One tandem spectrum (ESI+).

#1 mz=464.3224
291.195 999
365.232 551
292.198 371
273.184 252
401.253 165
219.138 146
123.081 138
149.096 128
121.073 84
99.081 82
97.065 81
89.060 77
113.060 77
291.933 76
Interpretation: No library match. Formula: undetermined. Small ions: 149.096 C10H13O+, 123.081 C8H11O+, 113.060 C6H9O2+, 99.081 C6H11O+, 97.065 C6H9O+, 89.060 C4H9O2+. It comes off at 200 s.

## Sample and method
Mass spectrometer: Q Exactive
Sample metadata: run type: blank
Project: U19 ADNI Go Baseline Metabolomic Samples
